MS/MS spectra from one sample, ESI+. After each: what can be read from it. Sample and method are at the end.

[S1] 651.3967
111.045 | 34
129.055 | 39 (C6H9O3+)
135.118 | 19 (C10H15+)
147.066 | 37 (C6H11O4+)
153.056 | 20
153.128 | 50 (C10H17O+)
171.065 | 15 (C8H11O4+)
171.138 | 100 (C10H19O2+)
189.150 | 15
201.076 | 17 (C9H13O5+)
239.092 | 37 (C12H15O5+)
257.102 | 20 (C12H17O6+)
275.116 | 22
293.122 | 42 (C12H21O8+)
Result: [M+H]+ of C32H58O13; a weak lead is Rha-Rha-C10-C10, CCCCCCCC(CC(=O)O)OC(=O)CC(CCCCCCC)OC1OC(C)C(O)C(O)C1OC1OC(C)C(O)C(O)C1O or something close to it. Confidence 0.55. It comes off at 33.9 min.
Possible structures for C32H58O13 [M+H]+ (probability): Rha-Rha-C10-C10, CCCCCCCC(CC(=O)O)OC(=O)CC(CCCCCCC)OC1OC(C)C(O)C(O)C1OC1OC(C)C(O)C(O)C1O (0.55); CCCCCCCC(CC(=O)O)OC(=O)CC(CCCCCCC)OC1(OC2OC(C)C(O)C(O)C2O)COC(C)C(O)C1O (0.08); CCCCCC(C)C(CC(=O)O)OC(=O)CC(OC1OC(C)C(O)C(O)C1OC1OC(C)C(O)C(O)C1O)C(C)CCCCC (0.03); CCCCCCCC(CC(=O)O)OC(=O)CC(CCCCCCC)OC1OC(C)C(O)C(OC2OC(C)C(O)C(O)C2O)C1O (0.03); CCCCCCCC(CC(=O)O)OC(=O)CC(CCCCCCC)OC1OC(C)C(O)C(O)C1(O)C1OC(C)C(O)C(O)C1O (0.03); other (0.28)

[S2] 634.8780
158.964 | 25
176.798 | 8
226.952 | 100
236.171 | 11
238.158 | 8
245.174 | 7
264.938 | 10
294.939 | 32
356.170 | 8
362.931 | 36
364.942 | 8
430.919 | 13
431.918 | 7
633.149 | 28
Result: Reads as inorganic or metal-containing ion. Confidence 0.80. It comes off at 34.9 min.

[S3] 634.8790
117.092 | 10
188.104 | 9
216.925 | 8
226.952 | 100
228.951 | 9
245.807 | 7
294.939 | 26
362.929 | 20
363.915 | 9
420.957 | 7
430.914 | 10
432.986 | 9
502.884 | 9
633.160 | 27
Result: Reads as inorganic or metal-containing ion. This scan alone may not settle the call. Confidence 0.78. It comes off at 35.4 min.

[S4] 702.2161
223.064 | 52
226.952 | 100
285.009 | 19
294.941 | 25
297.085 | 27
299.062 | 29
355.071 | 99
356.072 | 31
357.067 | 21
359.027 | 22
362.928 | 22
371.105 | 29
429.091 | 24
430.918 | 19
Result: Reads as siloxane background ion. Confidence 0.95. It comes off at 35.8 min.

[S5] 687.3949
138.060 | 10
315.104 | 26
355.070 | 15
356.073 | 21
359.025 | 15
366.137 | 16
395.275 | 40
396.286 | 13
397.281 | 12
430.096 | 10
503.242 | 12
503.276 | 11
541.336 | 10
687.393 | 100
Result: Ion formula probably C33H60NaO13+. This scan alone may not settle the call. It comes off at 36.1 min.

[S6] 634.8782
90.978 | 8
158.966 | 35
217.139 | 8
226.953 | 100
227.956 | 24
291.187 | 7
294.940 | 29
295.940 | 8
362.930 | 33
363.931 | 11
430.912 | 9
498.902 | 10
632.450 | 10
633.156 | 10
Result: Reads as inorganic or metal-containing ion. Confidence 0.80. It comes off at 36.1 min.

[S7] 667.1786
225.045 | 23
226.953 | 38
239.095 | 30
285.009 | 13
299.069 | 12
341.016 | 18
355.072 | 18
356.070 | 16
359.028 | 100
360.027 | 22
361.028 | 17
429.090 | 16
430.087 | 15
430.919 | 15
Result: Reads as siloxane background ion. This scan alone may not settle the call. Confidence 0.87. It comes off at 36.5 min.

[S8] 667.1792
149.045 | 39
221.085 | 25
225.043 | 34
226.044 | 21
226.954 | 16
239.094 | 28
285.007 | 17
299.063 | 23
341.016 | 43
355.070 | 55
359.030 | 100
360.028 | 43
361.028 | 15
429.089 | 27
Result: Reads as siloxane background ion. Confidence 0.95. It comes off at 36.9 min.

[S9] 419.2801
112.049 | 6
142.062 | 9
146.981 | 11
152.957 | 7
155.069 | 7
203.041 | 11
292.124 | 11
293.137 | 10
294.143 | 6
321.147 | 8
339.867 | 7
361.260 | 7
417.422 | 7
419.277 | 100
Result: Ion formula probably C25H39O5+. This scan alone may not settle the call. It comes off at 37.7 min.

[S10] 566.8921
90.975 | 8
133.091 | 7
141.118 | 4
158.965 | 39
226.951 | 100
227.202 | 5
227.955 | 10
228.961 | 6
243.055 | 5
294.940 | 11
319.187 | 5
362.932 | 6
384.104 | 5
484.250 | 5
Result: Reads as inorganic or metal-containing ion. Confidence 0.80. It comes off at 38.2 min.

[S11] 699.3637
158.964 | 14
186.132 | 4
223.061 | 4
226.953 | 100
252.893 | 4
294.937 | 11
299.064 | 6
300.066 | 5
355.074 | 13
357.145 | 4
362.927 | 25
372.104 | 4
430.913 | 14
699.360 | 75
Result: Reads as siloxane background ion. This scan alone may not settle the call. Confidence 0.93. It comes off at 38.7 min.

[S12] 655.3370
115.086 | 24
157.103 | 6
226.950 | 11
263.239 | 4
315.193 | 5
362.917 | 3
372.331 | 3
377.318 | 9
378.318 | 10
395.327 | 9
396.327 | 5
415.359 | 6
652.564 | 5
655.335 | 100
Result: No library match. No formula scored well. Small ions: 115.086 C5H11N2O+. It comes off at 38.8 min.

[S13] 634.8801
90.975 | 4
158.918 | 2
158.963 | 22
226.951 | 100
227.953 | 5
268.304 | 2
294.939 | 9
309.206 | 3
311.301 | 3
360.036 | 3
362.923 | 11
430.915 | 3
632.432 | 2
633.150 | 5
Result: Reads as inorganic or metal-containing ion. Confidence 0.80. It comes off at 39.0 min.

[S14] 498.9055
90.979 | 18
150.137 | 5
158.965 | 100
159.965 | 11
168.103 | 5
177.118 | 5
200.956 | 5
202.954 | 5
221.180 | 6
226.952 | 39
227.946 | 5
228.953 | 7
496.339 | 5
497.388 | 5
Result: Reads as inorganic or metal-containing ion. Confidence 0.80. It comes off at 39.1 min.

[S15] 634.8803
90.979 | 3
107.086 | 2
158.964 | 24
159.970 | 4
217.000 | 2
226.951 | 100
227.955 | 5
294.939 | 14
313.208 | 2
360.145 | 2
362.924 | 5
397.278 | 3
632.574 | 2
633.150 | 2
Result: Reads as inorganic or metal-containing ion. Confidence 0.80. It comes off at 40.9 min.

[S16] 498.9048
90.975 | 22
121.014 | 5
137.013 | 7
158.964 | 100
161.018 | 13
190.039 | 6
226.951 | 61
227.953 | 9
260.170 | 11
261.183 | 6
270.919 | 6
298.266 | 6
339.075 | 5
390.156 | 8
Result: Reads as inorganic or metal-containing ion. Confidence 0.80. It comes off at 41.0 min.

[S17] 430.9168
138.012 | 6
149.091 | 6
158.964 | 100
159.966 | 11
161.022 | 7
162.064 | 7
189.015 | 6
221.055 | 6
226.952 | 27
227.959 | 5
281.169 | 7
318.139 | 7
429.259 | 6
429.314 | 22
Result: Reads as inorganic or metal-containing ion. Confidence 0.80. It comes off at 41.2 min.

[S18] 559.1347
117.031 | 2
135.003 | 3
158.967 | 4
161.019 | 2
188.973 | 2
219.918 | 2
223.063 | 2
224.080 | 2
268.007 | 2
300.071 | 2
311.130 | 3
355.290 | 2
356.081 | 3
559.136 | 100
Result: Reads as siloxane background ion. This scan alone may not settle the call. Confidence 0.86. It comes off at 42.1 min.

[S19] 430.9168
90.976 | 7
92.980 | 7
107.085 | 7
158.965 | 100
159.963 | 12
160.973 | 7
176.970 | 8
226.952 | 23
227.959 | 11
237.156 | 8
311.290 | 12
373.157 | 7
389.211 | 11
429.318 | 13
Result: Reads as inorganic or metal-containing ion. Confidence 0.80. It comes off at 42.6 min.

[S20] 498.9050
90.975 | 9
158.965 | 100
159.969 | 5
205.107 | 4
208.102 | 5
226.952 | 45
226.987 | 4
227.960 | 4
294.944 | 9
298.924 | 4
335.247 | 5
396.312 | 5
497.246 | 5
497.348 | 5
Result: Reads as inorganic or metal-containing ion. Confidence 0.80. It comes off at 42.8 min.

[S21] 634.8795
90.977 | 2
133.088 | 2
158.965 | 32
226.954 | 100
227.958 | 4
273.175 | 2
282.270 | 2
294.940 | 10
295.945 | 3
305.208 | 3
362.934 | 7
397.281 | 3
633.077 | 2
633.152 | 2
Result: Reads as inorganic or metal-containing ion. Confidence 0.80. It comes off at 44.3 min.

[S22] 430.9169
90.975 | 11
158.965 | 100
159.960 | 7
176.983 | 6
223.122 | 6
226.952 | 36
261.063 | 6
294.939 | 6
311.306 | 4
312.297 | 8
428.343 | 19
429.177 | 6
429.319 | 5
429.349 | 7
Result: Reads as inorganic or metal-containing ion. Confidence 0.80. It comes off at 45.7 min.

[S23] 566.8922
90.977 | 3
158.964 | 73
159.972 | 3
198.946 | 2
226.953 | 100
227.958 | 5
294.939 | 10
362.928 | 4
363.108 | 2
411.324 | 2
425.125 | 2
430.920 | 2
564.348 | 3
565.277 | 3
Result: Reads as inorganic or metal-containing ion. Confidence 0.80. It comes off at 46.6 min.

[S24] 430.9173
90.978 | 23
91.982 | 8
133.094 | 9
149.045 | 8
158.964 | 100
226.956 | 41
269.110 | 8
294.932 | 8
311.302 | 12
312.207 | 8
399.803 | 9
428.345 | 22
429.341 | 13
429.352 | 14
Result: Reads as inorganic or metal-containing ion. This scan alone may not settle the call. Confidence 0.78. It comes off at 46.6 min.

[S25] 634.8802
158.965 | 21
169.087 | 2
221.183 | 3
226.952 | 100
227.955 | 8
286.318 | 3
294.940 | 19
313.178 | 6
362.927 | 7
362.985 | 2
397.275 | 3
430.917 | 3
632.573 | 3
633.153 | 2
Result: Reads as inorganic or metal-containing ion. Confidence 0.80. It comes off at 46.9 min.

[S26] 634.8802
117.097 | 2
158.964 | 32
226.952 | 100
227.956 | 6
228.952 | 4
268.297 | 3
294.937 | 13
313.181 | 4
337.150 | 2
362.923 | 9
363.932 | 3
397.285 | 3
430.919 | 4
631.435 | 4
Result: Reads as inorganic or metal-containing ion. Confidence 0.80. It comes off at 47.9 min.

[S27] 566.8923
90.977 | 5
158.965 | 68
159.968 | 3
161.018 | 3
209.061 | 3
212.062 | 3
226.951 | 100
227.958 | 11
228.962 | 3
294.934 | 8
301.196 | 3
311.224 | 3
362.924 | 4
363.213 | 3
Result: Reads as inorganic or metal-containing ion. Confidence 0.80. It comes off at 48.3 min.

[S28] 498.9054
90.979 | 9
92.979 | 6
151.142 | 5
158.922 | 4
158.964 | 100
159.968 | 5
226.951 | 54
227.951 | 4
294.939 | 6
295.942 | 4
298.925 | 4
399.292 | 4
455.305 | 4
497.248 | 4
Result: Reads as inorganic or metal-containing ion. Confidence 0.80. It comes off at 48.5 min.

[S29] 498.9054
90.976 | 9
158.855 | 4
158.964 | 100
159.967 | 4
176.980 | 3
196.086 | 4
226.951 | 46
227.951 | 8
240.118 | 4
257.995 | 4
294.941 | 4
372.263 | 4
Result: Reads as inorganic or metal-containing ion. Confidence 0.80. It comes off at 49.2 min.

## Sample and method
Species: Pseudomonas aeruginosa
Instrument: maXis
Preparation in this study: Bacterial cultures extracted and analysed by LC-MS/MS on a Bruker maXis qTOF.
Treatment: Pseudomonas quinolone signal
Strain: PAO1 phzF2 transposon mutant
Genotype: phzF2 transposon insertion mutant
Study: Paeruginosa PAO1 - PhzF2 metabolomics
Repository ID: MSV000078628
